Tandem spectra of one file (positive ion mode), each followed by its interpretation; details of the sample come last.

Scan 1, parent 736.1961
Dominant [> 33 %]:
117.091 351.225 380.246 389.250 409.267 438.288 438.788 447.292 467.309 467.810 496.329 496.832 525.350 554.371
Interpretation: Fragments with one fitting formula: 117.091 C6H13O2+. No confident formula. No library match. Eluted at 785 s.

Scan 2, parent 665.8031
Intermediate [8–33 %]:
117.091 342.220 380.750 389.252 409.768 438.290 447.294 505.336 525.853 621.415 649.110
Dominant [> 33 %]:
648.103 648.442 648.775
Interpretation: Fragments with one fitting formula: 117.091 C6H13O2+. No confident formula. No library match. Eluted at 692 s.

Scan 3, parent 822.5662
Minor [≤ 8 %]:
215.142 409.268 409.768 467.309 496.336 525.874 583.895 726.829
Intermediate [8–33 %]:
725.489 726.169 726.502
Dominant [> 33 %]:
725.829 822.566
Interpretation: Ion formula probably C44H82NNaO9P+. Another ion of the same compound would help confirm this. Eluted at 770 s.

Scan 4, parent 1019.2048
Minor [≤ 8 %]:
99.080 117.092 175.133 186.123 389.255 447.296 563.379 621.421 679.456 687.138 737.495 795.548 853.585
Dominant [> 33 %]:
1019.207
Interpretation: Fragments with one fitting formula: 117.092 C6H13O2+. No confident formula. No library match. Eluted at 722 s.

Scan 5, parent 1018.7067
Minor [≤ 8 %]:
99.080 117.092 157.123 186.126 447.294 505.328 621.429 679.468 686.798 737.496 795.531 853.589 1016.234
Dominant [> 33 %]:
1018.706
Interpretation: Fragments with one fitting formula: 157.123 C9H17O2+, 117.092 C6H13O2+. No confident formula. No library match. Eluted at 715 s.

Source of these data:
Source given for the study: food metagenome
Instrument: maXis
Sample: method: C18 reverse phase UHPLC, ESI positive, Bruker maXis impact HD; material: Vegetable_chips_NFS; extract: ethanol-water (19:1); food category: food_source_complex; setting: solid material, frozen
Study: GFOP - Food - Beverage - Data set 1
Tags: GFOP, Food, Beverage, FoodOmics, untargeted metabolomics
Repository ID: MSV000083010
